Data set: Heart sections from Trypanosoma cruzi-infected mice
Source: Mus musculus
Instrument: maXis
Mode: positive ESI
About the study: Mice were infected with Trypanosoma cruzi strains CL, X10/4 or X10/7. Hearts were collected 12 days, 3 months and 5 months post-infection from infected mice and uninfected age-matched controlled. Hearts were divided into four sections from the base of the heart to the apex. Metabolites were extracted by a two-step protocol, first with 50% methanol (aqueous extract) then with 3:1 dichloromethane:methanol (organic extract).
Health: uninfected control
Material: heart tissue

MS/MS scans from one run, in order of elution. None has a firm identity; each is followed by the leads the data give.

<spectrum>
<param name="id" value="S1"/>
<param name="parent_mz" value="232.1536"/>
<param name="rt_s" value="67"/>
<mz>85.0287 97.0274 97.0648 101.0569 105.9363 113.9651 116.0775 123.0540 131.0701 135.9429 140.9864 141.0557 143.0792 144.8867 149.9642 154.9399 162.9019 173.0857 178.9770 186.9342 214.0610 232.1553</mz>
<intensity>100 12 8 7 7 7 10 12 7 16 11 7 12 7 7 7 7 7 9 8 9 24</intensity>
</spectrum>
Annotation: Tentative composition C11H22NO4+. (p = 0.86).
Peaks: m/z 85.0287 C4H5O2+; m/z 97.0274 C5H5O2+; m/z 97.0648 C6H9O+; m/z 131.0701 C6H11O3+; m/z 232.1553 C11H22NO4+ precursor

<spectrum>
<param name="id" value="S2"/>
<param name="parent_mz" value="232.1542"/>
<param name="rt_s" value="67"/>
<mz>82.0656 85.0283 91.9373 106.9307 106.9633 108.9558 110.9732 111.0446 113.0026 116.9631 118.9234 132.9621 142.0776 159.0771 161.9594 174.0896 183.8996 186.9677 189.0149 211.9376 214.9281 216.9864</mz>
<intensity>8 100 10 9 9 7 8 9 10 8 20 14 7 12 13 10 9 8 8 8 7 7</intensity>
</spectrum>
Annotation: Tentative composition C11H22NO4+. (p = 0.68).
Peaks: m/z 82.0656 C5H8N+; m/z 85.0283 C4H5O2+; m/z 111.0446 C6H7O2+

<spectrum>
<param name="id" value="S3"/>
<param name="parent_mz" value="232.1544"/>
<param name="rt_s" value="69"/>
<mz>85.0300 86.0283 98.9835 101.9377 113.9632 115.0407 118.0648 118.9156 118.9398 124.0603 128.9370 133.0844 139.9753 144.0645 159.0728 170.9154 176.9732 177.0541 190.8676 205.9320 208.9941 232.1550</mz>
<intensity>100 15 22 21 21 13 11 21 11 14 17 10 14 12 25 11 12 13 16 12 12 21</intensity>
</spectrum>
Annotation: Tentative composition C11H22NO4+. Some main peaks are unassigned, so the spectrum may be mixed.

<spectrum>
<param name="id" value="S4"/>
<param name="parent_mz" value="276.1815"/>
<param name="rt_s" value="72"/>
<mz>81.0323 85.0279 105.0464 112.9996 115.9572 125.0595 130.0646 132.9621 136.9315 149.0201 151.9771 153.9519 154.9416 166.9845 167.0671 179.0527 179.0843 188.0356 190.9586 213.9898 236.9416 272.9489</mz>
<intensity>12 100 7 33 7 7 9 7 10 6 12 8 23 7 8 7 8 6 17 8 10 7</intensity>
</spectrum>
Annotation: Tentative composition C13H26NO5+. This scan alone may not settle the call. (p = 0.79).
Peaks: m/z 81.0323 C5H5O+; m/z 85.0279 C4H5O2+; m/z 125.0595 C7H9O2+; m/z 130.0646 C9H8N+

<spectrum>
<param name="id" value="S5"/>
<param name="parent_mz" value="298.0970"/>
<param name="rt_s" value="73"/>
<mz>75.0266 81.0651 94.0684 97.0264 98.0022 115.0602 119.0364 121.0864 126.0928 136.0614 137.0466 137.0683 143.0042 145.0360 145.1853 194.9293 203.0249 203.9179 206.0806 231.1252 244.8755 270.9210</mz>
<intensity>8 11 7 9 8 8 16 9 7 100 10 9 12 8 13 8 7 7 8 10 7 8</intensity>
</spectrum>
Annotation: [M+H]+ of C11H15N5O3S; probably 5'-methylthioadenosine, CSCC1OC(n2cnc3c(N)ncnc32)C(O)C1O or a near isomer. Likely class: 5'-deoxyribonucleosides. (p = 0.75).
Ranked candidates for C11H15N5O3S [M+H]+: 5'-methylthioadenosine, CSCC1OC(n2cnc3c(N)ncnc32)C(O)C1O, p=0.35; CSC1C(O)C(CO)OC1n1cnc2c(N)ncnc21, p=0.10; none of these, p=0.55
Peaks: m/z 75.0266 C3H7S+; m/z 121.0864 C5H13O3+; m/z 126.0928 C7H12NO+; m/z 136.0614 C5H6N5+; m/z 137.0466 C5H5N4O+; m/z 203.0249 C5H7N4O3S+ (C6H9N lost)

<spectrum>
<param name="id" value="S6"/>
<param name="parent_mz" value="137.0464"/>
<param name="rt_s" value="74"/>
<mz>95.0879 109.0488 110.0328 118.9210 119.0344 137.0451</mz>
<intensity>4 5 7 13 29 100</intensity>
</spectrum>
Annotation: Ion C5H5N4O+, likely [M+H]+ of C5H4N4O; structure open.

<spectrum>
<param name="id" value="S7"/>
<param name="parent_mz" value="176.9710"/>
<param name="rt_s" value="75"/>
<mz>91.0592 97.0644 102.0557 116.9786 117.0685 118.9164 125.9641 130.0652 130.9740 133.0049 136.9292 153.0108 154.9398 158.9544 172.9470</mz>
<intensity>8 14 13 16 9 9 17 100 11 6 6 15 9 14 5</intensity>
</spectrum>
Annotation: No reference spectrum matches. Formula: undetermined.

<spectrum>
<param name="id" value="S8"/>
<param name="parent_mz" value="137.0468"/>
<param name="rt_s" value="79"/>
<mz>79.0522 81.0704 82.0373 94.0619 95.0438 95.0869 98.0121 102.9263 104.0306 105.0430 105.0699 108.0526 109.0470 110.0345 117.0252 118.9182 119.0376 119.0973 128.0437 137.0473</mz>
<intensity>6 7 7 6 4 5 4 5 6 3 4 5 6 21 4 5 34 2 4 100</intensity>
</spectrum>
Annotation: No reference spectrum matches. Formula: undetermined.

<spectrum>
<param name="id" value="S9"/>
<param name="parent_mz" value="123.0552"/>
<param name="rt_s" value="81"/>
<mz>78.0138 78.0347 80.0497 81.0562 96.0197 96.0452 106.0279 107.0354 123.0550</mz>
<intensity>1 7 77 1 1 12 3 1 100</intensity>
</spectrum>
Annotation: [M+H]+ of C6H6N2O, probably Nicotinamide, NC(=O)c1cccnc1. Likely class: Pyridines and derivatives. (p = 0.90).
Ranked candidates for C6H6N2O [M+H]+: Nicotinamide, NC(=O)c1cccnc1, p=0.90; none of these, p=0.10
Peaks: m/z 78.0347 C5H4N+ (CH3NO lost); m/z 80.0497 C5H6N+ (HNCO lost); m/z 96.0452 C5H6NO+ (HCN lost); m/z 123.0550 C6H7N2O+ precursor

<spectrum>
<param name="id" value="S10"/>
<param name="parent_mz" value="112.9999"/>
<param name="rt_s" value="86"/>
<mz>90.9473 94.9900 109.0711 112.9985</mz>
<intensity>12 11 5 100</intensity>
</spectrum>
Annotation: Ion CH6O4P+, likely [M+H]+ of CH5O4P; structure open.

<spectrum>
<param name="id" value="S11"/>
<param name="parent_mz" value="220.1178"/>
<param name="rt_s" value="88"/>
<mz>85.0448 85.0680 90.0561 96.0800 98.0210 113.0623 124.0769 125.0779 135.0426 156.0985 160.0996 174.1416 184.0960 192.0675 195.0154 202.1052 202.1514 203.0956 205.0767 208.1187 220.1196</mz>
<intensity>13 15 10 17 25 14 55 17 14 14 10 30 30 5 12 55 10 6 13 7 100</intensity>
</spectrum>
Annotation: Tentatively pantothenic acid, CC(C)(CO)C(O)C(=O)NCCC(=O)O or a related isomer (C9H17NO5, [M+H]+). (p = 0.60).
Ranked candidates for C9H17NO5 [M+H]+: pantothenic acid, CC(C)(CO)C(O)C(=O)NCCC(=O)O, p=0.39; none of these, p=0.61
Peaks: m/z 90.0561 C3H8NO2+; m/z 96.0800 C6H10N+; m/z 124.0769 C7H10NO+ (C2H8O4 lost); m/z 135.0426 C8H7O2+ (CH11NO3 lost); m/z 184.0960 C9H14NO3+ (2 H2O lost); m/z 202.1052 C9H16NO4+ (H2O lost); m/z 220.1196 C9H18NO5+ precursor

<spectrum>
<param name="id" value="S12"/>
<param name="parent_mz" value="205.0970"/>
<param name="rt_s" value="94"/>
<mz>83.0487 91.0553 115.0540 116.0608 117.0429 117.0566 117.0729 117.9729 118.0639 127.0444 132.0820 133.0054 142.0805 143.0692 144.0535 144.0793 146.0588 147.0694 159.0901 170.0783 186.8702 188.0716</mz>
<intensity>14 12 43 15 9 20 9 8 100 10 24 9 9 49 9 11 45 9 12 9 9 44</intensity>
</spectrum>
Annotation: [M+H]+ of C11H12N2O2; best candidate, uncertain: Tryptophan, NC(Cc1c[nH]c2ccccc12)C(=O)O. Likely class: Indoles and derivatives. (p = 0.58).
Ranked candidates for C11H12N2O2 [M+H]+: Tryptophan, NC(Cc1c[nH]c2ccccc12)C(=O)O, p=0.58; none of these, p=0.42
Peaks: m/z 83.0487 C5H7O+; m/z 91.0553 C7H7+; m/z 115.0540 C9H7+ (C2H6N2O2 lost); m/z 118.0639 C8H8N+ (C3H5NO2 lost); m/z 132.0820 C9H10N+ (C2H3NO2 lost); m/z 144.0793 C10H10N+ (CH3NO2 lost); m/z 146.0588 C9H8NO+ (C2H5NO lost); m/z 159.0901 C10H11N2+ (CH2O2 lost); m/z 188.0716 C11H10NO2+ (NH3 lost)

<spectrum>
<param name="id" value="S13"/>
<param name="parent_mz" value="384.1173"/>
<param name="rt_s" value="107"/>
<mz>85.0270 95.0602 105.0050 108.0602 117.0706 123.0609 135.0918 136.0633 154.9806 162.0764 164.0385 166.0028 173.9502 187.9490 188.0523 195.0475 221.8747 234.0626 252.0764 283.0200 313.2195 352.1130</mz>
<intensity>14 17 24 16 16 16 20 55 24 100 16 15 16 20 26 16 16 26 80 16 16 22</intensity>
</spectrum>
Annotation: Tentatively S-N6-succinyladenosine, O=C(O)CC(Nc1ncnc2c1ncn2C1OC(CO)C(O)C1O)C(=O)O or a related isomer (C14H17N5O8, [M+H]+). Likely class: Purine nucleosides. (p = 0.58).
Ranked candidates for C14H17N5O8 [M+H]+: S-N6-succinyladenosine, O=C(O)CC(Nc1ncnc2c1ncn2C1OC(CO)C(O)C1O)C(=O)O, p=0.43; none of these, p=0.57
Peaks: m/z 95.0602 C5H7N2+; m/z 117.0706 C9H9+; m/z 135.0918 C8H11N2+; m/z 154.9806 C2H3O8+; m/z 283.0200 C10H7N2O8+

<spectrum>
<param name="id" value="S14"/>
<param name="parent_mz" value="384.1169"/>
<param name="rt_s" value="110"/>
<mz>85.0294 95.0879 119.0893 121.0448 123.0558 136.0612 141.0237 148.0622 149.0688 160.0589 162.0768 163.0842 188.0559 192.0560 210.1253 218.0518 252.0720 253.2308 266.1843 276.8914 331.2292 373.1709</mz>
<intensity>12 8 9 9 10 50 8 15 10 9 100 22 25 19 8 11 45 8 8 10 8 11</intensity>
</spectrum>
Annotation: [M+H]+ of C14H17N5O8; best candidate, uncertain: S-N6-succinyladenosine, O=C(O)CC(Nc1ncnc2c1ncn2C1OC(CO)C(O)C1O)C(=O)O. Likely class: Purine nucleosides. (p = 0.56).
Ranked candidates for C14H17N5O8 [M+H]+: S-N6-succinyladenosine, O=C(O)CC(Nc1ncnc2c1ncn2C1OC(CO)C(O)C1O)C(=O)O, p=0.56; none of these, p=0.44
Peaks: m/z 85.0294 C4H5O2+; m/z 123.0558 C6H7N2O+; m/z 148.0622 C6H6N5+; m/z 218.0518 C5H8N5O5+; m/z 252.0720 C9H10N5O4+

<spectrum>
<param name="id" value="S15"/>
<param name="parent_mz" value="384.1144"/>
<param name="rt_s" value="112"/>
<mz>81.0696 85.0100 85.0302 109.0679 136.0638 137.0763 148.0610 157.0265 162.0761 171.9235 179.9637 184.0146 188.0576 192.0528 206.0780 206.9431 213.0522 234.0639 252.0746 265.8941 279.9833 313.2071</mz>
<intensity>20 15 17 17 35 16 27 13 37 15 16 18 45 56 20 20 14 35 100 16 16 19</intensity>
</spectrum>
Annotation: [M+H]+ of C14H17N5O8; best candidate, uncertain: S-N6-succinyladenosine, O=C(O)CC(Nc1ncnc2c1ncn2C1OC(CO)C(O)C1O)C(=O)O. (p = 0.52).
Ranked candidates for C14H17N5O8 [M+H]+: S-N6-succinyladenosine, O=C(O)CC(Nc1ncnc2c1ncn2C1OC(CO)C(O)C1O)C(=O)O, p=0.52; none of these, p=0.48
Peaks: m/z 81.0696 C6H9+; m/z 188.0576 C8H6N5O+; m/z 206.0780 C6H12N3O5+; m/z 213.0522 C8H9N2O5+

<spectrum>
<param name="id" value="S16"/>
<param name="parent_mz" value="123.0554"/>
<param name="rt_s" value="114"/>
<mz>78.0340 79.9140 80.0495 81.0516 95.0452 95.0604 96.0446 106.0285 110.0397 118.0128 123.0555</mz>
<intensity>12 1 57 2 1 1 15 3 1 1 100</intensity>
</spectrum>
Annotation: [M+H]+ of C6H6N2O, probably Nicotinamide, NC(=O)c1cccnc1. Likely class: Pyridines and derivatives. (p = 0.90).
Ranked candidates for C6H6N2O [M+H]+: Nicotinamide, NC(=O)c1cccnc1, p=0.90; none of these, p=0.10
Peaks: m/z 78.0340 C5H4N+ (CH3NO lost); m/z 80.0495 C5H6N+ (HNCO lost); m/z 96.0446 C5H6NO+ (HCN lost); m/z 106.0285 C6H4NO+ (NH3 lost); m/z 123.0555 C6H7N2O+ precursor

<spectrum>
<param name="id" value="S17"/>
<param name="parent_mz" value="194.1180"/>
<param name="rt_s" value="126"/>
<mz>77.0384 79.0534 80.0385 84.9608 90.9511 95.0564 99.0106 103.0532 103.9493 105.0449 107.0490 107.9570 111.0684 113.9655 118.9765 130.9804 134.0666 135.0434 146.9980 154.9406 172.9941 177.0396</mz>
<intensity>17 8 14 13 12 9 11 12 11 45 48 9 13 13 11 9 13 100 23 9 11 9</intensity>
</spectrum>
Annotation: Ion C11H16NO2+, likely [M+H]+ of C11H15NO2; structure open. (p = 0.82).
Peaks: m/z 77.0384 C6H5+; m/z 79.0534 C6H7+; m/z 103.0532 C8H7+ (C3H9NO2 lost); m/z 107.0490 C7H7O+ (C4H9NO lost); m/z 135.0434 C8H7O2+ (C3H9N lost)

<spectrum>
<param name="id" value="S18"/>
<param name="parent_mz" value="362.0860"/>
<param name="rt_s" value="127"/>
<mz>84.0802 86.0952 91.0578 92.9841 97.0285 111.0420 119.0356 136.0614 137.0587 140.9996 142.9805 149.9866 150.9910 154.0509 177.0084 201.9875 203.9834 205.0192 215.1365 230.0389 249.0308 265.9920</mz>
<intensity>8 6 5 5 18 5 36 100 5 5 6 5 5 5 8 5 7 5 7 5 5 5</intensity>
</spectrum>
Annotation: Ion C11H17N5O7P+, likely [M+H]+ of C11H16N5O7P; structure open. This scan alone may not settle the call. (p = 0.77).
Ranked candidates for C11H16N5O7P [M+H]+: COP(=O)(O)OCC1OC(n2cnc3c(N)ncnc32)C(O)C1O, p=0.30; none of these, p=0.70
Peaks: m/z 84.0802 C5H10N+; m/z 86.0952 C5H12N+; m/z 97.0285 C5H5O2+; m/z 150.9910 C2H4N2O4P+; m/z 154.0509 C7H8NO3+

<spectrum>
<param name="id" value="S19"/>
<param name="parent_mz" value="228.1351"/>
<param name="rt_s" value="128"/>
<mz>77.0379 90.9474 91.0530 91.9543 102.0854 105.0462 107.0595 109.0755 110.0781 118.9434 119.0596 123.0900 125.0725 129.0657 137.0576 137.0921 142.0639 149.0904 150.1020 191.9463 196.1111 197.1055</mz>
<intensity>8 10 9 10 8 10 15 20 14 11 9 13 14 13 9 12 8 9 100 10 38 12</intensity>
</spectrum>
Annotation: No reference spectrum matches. Formula: undetermined.

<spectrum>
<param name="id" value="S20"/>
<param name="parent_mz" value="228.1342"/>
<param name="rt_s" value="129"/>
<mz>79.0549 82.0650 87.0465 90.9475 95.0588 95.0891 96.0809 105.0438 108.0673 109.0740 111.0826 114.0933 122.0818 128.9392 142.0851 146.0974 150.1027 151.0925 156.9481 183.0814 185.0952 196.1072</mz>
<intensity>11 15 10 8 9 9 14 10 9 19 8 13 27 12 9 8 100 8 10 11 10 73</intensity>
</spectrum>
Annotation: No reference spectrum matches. Tentative formulas, best first: C10H18N3O3+ (score 0.29, explains 59%). Neutral losses: CH4O to 196.1072. Low-mass fragments fit 96.0809 C6H10N+, 79.0549 C6H7+.

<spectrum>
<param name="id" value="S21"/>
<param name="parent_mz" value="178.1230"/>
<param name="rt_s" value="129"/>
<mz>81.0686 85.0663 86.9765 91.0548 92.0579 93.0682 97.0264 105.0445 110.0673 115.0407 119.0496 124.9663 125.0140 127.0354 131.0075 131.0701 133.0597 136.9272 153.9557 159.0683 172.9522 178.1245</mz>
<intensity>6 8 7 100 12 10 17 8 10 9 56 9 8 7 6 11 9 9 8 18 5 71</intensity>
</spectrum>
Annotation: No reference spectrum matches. Tentative formulas, best first: C11H16NO+ (score 0.49, explains 40%). Neutral losses: C3H9N to 119.0496. Low-mass fragments fit 91.0548 C7H7+, 85.0663 C5H9O+.

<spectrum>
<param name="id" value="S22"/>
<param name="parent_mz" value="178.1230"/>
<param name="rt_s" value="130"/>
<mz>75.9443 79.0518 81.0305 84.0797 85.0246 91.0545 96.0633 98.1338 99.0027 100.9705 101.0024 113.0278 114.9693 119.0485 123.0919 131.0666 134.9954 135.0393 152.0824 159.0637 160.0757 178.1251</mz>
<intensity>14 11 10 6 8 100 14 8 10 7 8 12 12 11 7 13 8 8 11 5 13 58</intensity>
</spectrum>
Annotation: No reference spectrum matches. Formula: undetermined. Neutral losses: C3H9N to 119.0485. Low-mass fragments fit 123.0919 C7H11N2+, 91.0545 C7H7+, 84.0797 C5H10N+.
